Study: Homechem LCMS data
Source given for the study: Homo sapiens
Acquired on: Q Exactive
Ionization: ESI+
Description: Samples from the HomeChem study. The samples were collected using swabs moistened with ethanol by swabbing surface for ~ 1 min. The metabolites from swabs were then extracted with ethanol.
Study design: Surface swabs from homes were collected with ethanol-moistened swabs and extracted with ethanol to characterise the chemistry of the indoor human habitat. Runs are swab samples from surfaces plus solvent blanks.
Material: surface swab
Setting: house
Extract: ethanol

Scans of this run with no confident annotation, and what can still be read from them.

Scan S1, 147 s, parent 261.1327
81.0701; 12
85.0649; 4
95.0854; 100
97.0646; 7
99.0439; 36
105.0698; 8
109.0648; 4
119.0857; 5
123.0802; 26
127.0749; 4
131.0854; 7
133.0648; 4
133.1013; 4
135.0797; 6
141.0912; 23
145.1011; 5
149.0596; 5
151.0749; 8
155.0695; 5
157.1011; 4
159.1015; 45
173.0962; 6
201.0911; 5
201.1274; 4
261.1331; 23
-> Best ion formula, uncertain: C12H21O6+. Confidence 0.65.
Peaks: m/z 261.1331 precursor; m/z 159.1015 C8H15O3+ (C4H6O3 lost); m/z 155.0695 C8H11O3+ (C4H10O3 lost); m/z 151.0749 C9H11O2+ (C3H10O4 lost); m/z 149.0596 C9H9O2+ (C3H12O4 lost); m/z 145.1011 C11H13+ (CH8O6 lost); m/z 141.0912 C8H13O2+ (C4H8O4 lost); m/z 135.0797 C9H11O+ (C3H10O5 lost); m/z 133.1013 C10H13+ (C2H8O6 lost); m/z 133.0648 C9H9O+ (C3H12O5 lost); m/z 131.0854 C10H11+ (C2H10O6 lost); m/z 127.0749 C7H11O2+ (C5H10O4 lost); m/z 123.0802 C8H11O+ (C4H10O5 lost); m/z 119.0857 C9H11+ (C3H10O6 lost); m/z 109.0648 C7H9O+ (C5H12O5 lost); m/z 105.0698 C8H9+ (C4H12O6 lost); m/z 99.0439 C5H7O2+ (C7H14O4 lost); m/z 97.0646 C6H9O+ (C6H12O5 lost); m/z 95.0854 C7H11+ (C5H10O6 lost); m/z 85.0649 C5H9O+ (C7H12O5 lost); m/z 81.0701 C6H9+ (C6H12O6 lost)

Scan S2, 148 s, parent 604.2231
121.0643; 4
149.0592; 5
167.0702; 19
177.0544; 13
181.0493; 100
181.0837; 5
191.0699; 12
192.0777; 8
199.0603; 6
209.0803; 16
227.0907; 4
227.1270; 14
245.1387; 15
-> Tentatively COc1cc(C(=O)OCC2OC(OC(CO)C(O)c3cc(OC)c(O)c(OC)c3)C(O)C(O)C2O)cc(OC)c1O or a related isomer (C26H34O15, [M+NH4]+). Likely class: Tannins. Confidence 0.51.
Structure candidates for C26H34O15 [M+NH4]+, most likely first: 0.34 COc1cc(C(=O)OCC2OC(OC(CO)C(O)c3cc(OC)c(O)c(OC)c3)C(O)C(O)C2O)cc(OC)c1O; 0.04 COc1cc(C(=O)OCC2OC(Oc3c(OC)cc(C(O)C(O)CO)cc3OC)C(O)C(O)C2O)cc(OC)c1O (in silico); 0.62 other
Peaks: m/z 245.1387 C12H21O5+; m/z 227.1270 C12H19O4+; m/z 227.0907 C11H15O5+; m/z 209.0803 C11H13O4+; m/z 199.0603 C9H11O5+; m/z 191.0699 C11H11O3+; m/z 181.0493 C9H9O4+; m/z 177.0544 C10H9O3+; m/z 167.0702 C9H11O3+; m/z 149.0592 C9H9O2+; m/z 121.0643 C8H9O+

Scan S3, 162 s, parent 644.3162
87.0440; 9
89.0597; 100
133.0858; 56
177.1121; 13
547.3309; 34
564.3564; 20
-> [M+NH4]+ of C24H50O16S; best candidate, uncertain: O=S(=O)(O)OCCOCCOCCOCCOCCOCCOCCOCCOCCOCCOCCOCCO. Confidence 0.64.
Structure candidates for C24H50O16S [M+NH4]+, most likely first: 0.64 O=S(=O)(O)OCCOCCOCCOCCOCCOCCOCCOCCOCCOCCOCCOCCO; 0.36 other
Peaks: m/z 547.3309 C24H51O13+ (H3NO3S lost); m/z 177.1121 C8H17O4+; m/z 133.0858 C6H13O3+; m/z 89.0597 C4H9O2+; m/z 87.0440 C4H7O2+

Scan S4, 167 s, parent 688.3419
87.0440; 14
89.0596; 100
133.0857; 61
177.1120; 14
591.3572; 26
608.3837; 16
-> Best ion formula, uncertain: C26H58NO17S+. Confidence 0.61.
Structure candidates for C26H54O17S [M+NH4]+, most likely first: 0.49 O=S(=O)(O)OCCOCCOCCOCCOCCOCCOCCOCCOCCOCCOCCOCCOCCO; 0.51 other
Peaks: m/z 591.3572 C26H55O14+ (H3NO3S lost); m/z 177.1120 C8H17O4+; m/z 133.0857 C6H13O3+; m/z 89.0596 C4H9O2+; m/z 87.0440 C4H7O2+

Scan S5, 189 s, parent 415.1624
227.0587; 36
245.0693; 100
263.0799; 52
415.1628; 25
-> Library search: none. Formula: undetermined.

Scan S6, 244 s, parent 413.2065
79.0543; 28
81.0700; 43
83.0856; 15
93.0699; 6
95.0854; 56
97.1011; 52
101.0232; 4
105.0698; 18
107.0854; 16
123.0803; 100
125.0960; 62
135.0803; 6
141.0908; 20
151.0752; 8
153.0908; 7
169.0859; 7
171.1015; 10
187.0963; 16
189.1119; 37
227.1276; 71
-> Best ion formula, uncertain: C23H29N2O5+. The call may need more than this one scan. Confidence 0.54.
Structure candidates for C23H28N2O5 [M+H]+, most likely first: 0.27 Reserpiline, COC(=O)C1=COC(C)C2CN3CCc4c([nH]c5cc(OC)c(OC)cc45)C3CC12; 0.73 other
Peaks: m/z 227.1276 C12H19O4+ (C11H10N2O lost); m/z 189.1119 C9H17O4+; m/z 187.0963 C9H15O4+; m/z 171.1015 C9H15O3+; m/z 169.0859 C9H13O3+; m/z 153.0908 C9H13O2+; m/z 151.0752 C9H11O2+; m/z 141.0908 C8H13O2+; m/z 135.0803 C9H11O+; m/z 125.0960 C8H13O+; m/z 123.0803 C8H11O+; m/z 107.0854 C8H11+; m/z 105.0698 C8H9+; m/z 101.0232 C4H5O3+; m/z 97.1011 C7H13+; m/z 95.0854 C7H11+; m/z 93.0699 C7H9+; m/z 83.0856 C6H11+; m/z 81.0700 C6H9+; m/z 79.0543 C6H7+

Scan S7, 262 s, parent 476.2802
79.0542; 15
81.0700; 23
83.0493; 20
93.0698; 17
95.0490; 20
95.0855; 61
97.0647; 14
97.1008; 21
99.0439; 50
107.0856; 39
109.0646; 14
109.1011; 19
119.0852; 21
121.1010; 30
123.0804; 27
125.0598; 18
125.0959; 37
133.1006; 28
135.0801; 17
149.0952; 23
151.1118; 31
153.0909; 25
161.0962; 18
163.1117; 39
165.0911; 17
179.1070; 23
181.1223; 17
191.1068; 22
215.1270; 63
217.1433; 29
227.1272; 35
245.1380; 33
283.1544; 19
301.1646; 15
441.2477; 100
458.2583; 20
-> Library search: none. Formula: undetermined. Low-mass fragments fit 165.0911 C10H13O2+, 163.1117 C11H15O+, 153.0909 C9H13O2+, 151.1118 C10H15O+, 135.0801 C9H11O+, 133.1006 C10H13+, 125.0959 C8H13O+, 125.0598 C7H9O2+, 123.0804 C8H11O+, 121.1010 C9H13+, 119.0852 C9H11+, 109.1011 C8H13+, 109.0646 C7H9O+, 107.0856 C8H11+, 99.0439 C5H7O2+, 97.1008 C7H13+, 97.0647 C6H9O+, 95.0855 C7H11+, 95.0490 C6H7O+, 93.0698 C7H9+, 83.0493 C5H7O+, 81.0700 C6H9+, 79.0542 C6H7+.

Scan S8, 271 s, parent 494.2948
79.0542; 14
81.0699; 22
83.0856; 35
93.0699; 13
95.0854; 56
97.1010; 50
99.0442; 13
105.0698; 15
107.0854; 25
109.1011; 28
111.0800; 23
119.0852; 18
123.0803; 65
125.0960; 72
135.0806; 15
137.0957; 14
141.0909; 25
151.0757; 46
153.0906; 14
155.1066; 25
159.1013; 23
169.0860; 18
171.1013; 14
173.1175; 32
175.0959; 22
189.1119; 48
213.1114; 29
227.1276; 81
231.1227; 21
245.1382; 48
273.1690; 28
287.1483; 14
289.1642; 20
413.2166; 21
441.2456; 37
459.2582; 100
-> C23H44NO10+; most likely C23H40O10 as [M+NH4]+. No structure assigned. This scan alone may not settle the call. Confidence 0.82.
Peaks: m/z 459.2582 C23H39O9+ (H2O + NH3 lost); m/z 413.2166 C21H33O8+ (C2H11NO2 lost); m/z 289.1642 C14H25O6+; m/z 287.1483 C14H23O6+; m/z 273.1690 C14H25O5+; m/z 245.1382 C12H21O5+; m/z 231.1227 C11H19O5+; m/z 227.1276 C12H19O4+; m/z 213.1114 C11H17O4+; m/z 189.1119 C9H17O4+; m/z 175.0959 C8H15O4+; m/z 173.1175 C9H17O3+; m/z 171.1013 C9H15O3+; m/z 169.0860 C9H13O3+; m/z 159.1013 C8H15O3+; m/z 155.1066 C9H15O2+; m/z 153.0906 C9H13O2+; m/z 151.0757 C9H11O2+; m/z 141.0909 C8H13O2+; m/z 137.0957 C9H13O+; m/z 135.0806 C9H11O+; m/z 125.0960 C8H13O+; m/z 123.0803 C8H11O+; m/z 119.0852 C9H11+; m/z 111.0800 C7H11O+; m/z 109.1011 C8H13+; m/z 107.0854 C8H11+; m/z 105.0698 C8H9+; m/z 99.0442 C5H7O2+; m/z 97.1010 C7H13+; m/z 95.0854 C7H11+; m/z 93.0699 C7H9+; m/z 83.0856 C6H11+; m/z 81.0699 C6H9+; m/z 79.0542 C6H7+

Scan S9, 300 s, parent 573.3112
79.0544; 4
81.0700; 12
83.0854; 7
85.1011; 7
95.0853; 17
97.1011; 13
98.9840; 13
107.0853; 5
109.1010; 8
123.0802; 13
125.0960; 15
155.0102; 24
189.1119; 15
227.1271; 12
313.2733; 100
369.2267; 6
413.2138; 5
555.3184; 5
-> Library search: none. Formula: undetermined. Low-mass fragments fit 125.0960 C8H13O+, 123.0802 C8H11O+, 109.1010 C8H13+, 97.1011 C7H13+, 95.0853 C7H11+, 85.1011 C6H13+, 83.0854 C6H11+, 81.0700 C6H9+.

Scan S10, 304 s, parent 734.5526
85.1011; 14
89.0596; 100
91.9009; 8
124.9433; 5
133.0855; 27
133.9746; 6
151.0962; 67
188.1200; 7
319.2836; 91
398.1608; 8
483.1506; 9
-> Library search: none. Formula: undetermined. Low-mass fragments fit 151.0962 C6H15O4+, 133.0855 C6H13O3+, 89.0596 C4H9O2+, 85.1011 C6H13+. Often a marker: 133.0855 (polyethylene glycol unit), 89.0596 (polyethylene glycol unit); isomers are possible.

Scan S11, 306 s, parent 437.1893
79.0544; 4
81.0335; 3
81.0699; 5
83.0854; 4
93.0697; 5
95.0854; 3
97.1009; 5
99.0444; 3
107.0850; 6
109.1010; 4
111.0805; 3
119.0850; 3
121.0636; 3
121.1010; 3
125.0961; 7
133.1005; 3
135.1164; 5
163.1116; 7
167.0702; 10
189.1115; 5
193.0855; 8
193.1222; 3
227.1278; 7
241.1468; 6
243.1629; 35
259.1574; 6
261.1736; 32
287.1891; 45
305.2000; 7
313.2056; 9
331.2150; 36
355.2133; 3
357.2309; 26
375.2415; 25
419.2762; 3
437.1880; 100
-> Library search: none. Formula: undetermined. Low-mass fragments fit 167.0702 C9H11O3+, 163.1116 C11H15O+, 135.1164 C10H15+, 133.1005 C10H13+, 125.0961 C8H13O+, 121.1010 C9H13+, 119.0850 C9H11+, 111.0805 C7H11O+, 109.1010 C8H13+, 107.0850 C8H11+, 99.0444 C5H7O2+, 97.1009 C7H13+, 95.0854 C7H11+, 93.0697 C7H9+, 83.0854 C6H11+, 81.0699 C6H9+, 81.0335 C5H5O+, 79.0544 C6H7+.

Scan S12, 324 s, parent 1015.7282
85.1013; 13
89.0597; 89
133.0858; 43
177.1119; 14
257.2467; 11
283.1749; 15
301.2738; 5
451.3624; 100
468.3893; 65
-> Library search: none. Formula: undetermined. Low-mass fragments fit 133.0858 C6H13O3+, 89.0597 C4H9O2+, 85.1013 C6H13+. Often a marker: 133.0858 (polyethylene glycol unit), 89.0597 (polyethylene glycol unit); isomers are possible.

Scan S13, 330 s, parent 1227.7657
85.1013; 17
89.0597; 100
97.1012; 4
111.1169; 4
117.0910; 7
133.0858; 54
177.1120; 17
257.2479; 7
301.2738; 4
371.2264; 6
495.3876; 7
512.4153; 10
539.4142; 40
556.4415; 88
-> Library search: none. Formula: undetermined. Low-mass fragments fit 133.0858 C6H13O3+, 117.0910 C6H13O2+, 89.0597 C4H9O2+, 85.1013 C6H13+. Often a marker: 133.0858 (polyethylene glycol unit), 89.0597 (polyethylene glycol unit); isomers are possible.

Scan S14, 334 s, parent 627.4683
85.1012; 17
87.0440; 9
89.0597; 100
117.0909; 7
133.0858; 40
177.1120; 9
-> Tentatively CCCCCCCCCCCCOCCOCCOCCOCCOCCOCCOCCOCCOCCOCCO or a related isomer (C32H66O11, [M+H]+). Likely class: Organooxygen compounds. Confidence 0.51.
Structure candidates for C32H66O11 [M+H]+, most likely first: 0.34 CCCCCCCCCCCCOCCOCCOCCOCCOCCOCCOCCOCCOCCOCCO; 0.66 other
Peaks: m/z 177.1120 C8H17O4+; m/z 133.0858 C6H13O3+; m/z 117.0909 C6H13O2+; m/z 89.0597 C4H9O2+; m/z 87.0440 C4H7O2+; m/z 85.1012 C6H13+

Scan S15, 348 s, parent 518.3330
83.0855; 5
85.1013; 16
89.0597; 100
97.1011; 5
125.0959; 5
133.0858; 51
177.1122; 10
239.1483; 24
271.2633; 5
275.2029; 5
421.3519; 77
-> Tentatively CCCCCCCCCCCCCOCCOCCOCCOCCOCCOS(=O)(=O)O or a related isomer (C23H48O9S, [M+NH4]+). Likely class: Organic sulfuric acids and derivatives. Confidence 0.70.
Structure candidates for C23H48O9S [M+NH4]+, most likely first: 0.70 CCCCCCCCCCCCCOCCOCCOCCOCCOCCOS(=O)(=O)O; 0.30 other
Peaks: m/z 421.3519 C23H49O6+ (H3NO3S lost); m/z 275.2029 C15H31O2S+; m/z 271.2633 C17H35O2+; m/z 239.1483 C10H23O6+; m/z 177.1122 C8H17O4+; m/z 133.0858 C6H13O3+; m/z 125.0959 C8H13O+; m/z 97.1011 C7H13+; m/z 89.0597 C4H9O2+; m/z 85.1013 C6H13+; m/z 83.0855 C6H11+

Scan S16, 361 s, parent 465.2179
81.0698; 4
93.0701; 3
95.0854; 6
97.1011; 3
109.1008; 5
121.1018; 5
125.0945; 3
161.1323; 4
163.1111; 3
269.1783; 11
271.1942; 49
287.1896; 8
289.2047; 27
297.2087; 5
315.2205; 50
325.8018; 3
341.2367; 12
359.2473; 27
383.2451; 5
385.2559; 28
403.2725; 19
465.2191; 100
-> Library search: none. Formula: undetermined. Low-mass fragments fit 163.1111 C11H15O+, 161.1323 C12H17+, 109.1008 C8H13+, 97.1011 C7H13+, 95.0854 C7H11+, 93.0701 C7H9+, 81.0698 C6H9+.
